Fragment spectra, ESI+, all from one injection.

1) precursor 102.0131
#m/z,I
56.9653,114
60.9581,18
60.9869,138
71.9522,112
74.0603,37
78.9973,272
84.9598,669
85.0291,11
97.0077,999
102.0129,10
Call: Likely inorganic or metal-containing ion. Confidence 0.80. Retention 1.8 min.

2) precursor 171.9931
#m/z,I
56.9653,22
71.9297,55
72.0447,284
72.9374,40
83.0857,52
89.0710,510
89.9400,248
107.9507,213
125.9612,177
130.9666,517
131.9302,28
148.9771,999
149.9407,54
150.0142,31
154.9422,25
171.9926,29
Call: Likely inorganic or metal-containing ion. Confidence 0.80. Retention 1.9 min.

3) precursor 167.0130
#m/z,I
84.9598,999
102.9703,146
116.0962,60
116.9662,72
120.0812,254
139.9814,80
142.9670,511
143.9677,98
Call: Likely calcium adduct ion: CaC5H7N2O2+. Confidence 0.86. Retention 1.9 min.

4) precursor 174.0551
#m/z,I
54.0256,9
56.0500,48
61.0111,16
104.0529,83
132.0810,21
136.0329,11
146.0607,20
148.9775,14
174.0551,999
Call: Ion formula C10H8NO2+; adduct and structure open. A better scan would help confirm this. Retention 2.0 min.

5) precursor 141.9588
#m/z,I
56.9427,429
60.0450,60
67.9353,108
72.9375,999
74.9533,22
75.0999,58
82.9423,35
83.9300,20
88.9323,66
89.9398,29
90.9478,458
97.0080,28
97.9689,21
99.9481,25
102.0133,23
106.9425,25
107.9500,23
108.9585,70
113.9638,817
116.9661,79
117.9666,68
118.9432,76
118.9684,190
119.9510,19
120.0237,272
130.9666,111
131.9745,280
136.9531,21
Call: Likely inorganic or metal-containing ion. Confidence 0.80. Retention 2.0 min.

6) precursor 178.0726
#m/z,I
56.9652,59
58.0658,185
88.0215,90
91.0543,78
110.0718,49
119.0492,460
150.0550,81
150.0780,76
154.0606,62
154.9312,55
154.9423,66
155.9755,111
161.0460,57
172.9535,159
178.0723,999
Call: Precursor loses NH3 to 161.0460, CO to 150.0780. Small ions: 58.0658 C3H8N+. Retention 2.0 min.

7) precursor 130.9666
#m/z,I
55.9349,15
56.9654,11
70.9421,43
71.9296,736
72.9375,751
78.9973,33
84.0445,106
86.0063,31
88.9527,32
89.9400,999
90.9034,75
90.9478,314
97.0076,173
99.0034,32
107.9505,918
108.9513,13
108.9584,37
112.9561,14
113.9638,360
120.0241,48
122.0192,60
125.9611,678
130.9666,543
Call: Likely iron adduct ion: FeC2H5NO2+. Confidence 0.97. Retention 2.1 min.

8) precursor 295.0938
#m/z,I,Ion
57.8960,23,
70.0656,34,
72.0811,32,
108.0559,60,C5H6N3+
120.0446,860,C7H6NO+
133.9727,29,
176.0571,980,C7H6N5O+
177.0598,42,
295.0933,999,precursor
Call: Ion formula C14H11N6O2+; adduct and structure open. Class: Pteridines and derivatives. Confidence 0.97. Retention 2.1 min.
Chance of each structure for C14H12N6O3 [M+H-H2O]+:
- Pteroic acid, Nc1nc(O)c2nc(CNc3ccc(C(=O)O)cc3)cnc2n1: 30%
- not listed: 70%

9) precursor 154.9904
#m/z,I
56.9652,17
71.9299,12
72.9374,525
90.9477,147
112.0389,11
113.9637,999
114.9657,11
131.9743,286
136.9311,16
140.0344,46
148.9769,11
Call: Likely inorganic or metal-containing ion. Confidence 0.80. Retention 2.1 min.

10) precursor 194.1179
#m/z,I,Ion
58.0656,177,C3H8N+
107.0492,29,C7H7O+
135.0441,560,C8H7O2+
136.0472,22,
170.9133,10,
170.9734,6,
188.9247,13,
194.1176,999,precursor
Call: [M]+ of C11H16NO2; best candidate, uncertain: (4-carboxyphenyl)methyl-trimethylazanium, C[N+](C)(C)Cc1ccc(C(=O)O)cc1. Confidence 0.58. Retention 2.2 min.
Chance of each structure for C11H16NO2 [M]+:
- (4-carboxyphenyl)methyl-trimethylazanium, C[N+](C)(C)Cc1ccc(C(=O)O)cc1: 58%
- (3-carboxyphenyl)methyl-trimethylazanium, C[N+](C)(C)Cc1cccc(C(=O)O)c1: 6%
- not listed: 36%

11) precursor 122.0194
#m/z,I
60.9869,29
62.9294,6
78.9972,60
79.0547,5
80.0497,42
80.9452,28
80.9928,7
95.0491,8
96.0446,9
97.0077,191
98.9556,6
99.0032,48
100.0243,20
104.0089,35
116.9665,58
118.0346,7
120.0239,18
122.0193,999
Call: Precursor loses H2O to 104.0089. Retention 2.2 min.

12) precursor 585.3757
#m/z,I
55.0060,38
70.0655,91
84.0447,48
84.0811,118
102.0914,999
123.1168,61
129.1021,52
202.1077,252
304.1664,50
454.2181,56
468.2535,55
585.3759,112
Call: Small ions: 123.1168 C9H15+, 102.0914 C5H12NO+, 84.0811 C5H10N+, 70.0655 C4H8N+. Tentative formulas, best first: C30H53N2O9+ 0.10. Retention 2.3 min.

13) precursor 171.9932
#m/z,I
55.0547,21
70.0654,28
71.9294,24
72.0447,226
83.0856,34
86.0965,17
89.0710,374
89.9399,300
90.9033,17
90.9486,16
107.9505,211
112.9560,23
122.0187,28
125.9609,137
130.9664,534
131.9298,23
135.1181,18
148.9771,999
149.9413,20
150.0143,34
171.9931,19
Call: Likely inorganic or metal-containing ion. Confidence 0.80. Retention 2.4 min.

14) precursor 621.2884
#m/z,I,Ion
50.9153,50,
55.0598,52,
70.0655,664,C4H8N+
84.0447,119,C4H6NO+
84.0808,261,C5H10N+
120.0806,703,C8H10N+
164.1153,71,
187.1074,999,C8H15N2O3+
310.0304,71,C11H8N3O8+
386.1378,83,
Call: Tentative composition C28H41N6O10+. Confidence 0.69. Retention 2.4 min.

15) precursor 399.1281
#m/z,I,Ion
53.9537,40,
60.9555,42,
70.0655,256,C4H8N+
72.0813,61,C4H10N+
74.0604,68,C3H8NO+
86.0967,115,C5H12N+
110.0713,71,C5H8N3+
129.1021,58,C6H13N2O+
137.8292,53,
255.9292,58,
279.0833,65,C12H16NaO6+
317.7359,49,
374.6745,55,
399.1275,999,precursor
Call: [M+Na]+ of C17H20N4O6, probably Riboflavin, Cc1cc2nc3c(=O)[nH]c(=O)nc-3n(CC(O)C(O)C(O)CO)c2cc1C. A better scan would help confirm this. Confidence 0.76. Retention 2.5 min.
Chance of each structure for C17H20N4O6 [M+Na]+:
- Riboflavin, Cc1cc2nc3c(=O)[nH]c(=O)nc-3n(CC(O)C(O)C(O)CO)c2cc1C: 76%
- not listed: 24%

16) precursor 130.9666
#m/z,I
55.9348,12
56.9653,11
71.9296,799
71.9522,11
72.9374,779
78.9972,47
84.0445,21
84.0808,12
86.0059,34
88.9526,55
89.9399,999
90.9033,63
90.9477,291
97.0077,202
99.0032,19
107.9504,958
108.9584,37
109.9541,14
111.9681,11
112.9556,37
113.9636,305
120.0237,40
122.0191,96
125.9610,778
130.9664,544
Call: Likely inorganic or metal-containing ion. Confidence 0.80. Retention 2.6 min.

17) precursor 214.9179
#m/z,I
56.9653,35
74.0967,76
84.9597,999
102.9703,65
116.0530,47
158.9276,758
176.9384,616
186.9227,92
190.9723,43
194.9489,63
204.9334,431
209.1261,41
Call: Likely inorganic or metal-containing ion. Confidence 0.80. Retention 2.6 min.

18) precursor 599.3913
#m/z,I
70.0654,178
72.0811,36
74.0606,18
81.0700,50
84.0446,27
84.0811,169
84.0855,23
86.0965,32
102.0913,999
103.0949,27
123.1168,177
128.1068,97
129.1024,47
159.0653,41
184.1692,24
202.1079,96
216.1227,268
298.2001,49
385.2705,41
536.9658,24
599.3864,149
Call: Small ions: 123.1168 C9H15+, 102.0913 C5H12NO+, 84.0811 C5H10N+, 70.0654 C4H8N+. Tentative formulas, best first: C31H55N2O9+ 0.11. Retention 2.6 min.

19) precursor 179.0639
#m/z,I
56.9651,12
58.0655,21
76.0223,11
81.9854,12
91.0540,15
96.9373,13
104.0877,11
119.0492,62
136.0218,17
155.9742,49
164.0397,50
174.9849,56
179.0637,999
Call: Tentative composition C9H11N2S+. This spectrum alone may not be enough to confirm it. Retention 2.6 min.

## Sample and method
Source: Mus musculus
MS platform: Q Exactive
Preparation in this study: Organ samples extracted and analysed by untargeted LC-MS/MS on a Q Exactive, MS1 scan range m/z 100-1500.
This injection: sex: female; material: liver
Study: ABX 3D Mouse Plates 22-28
Accession: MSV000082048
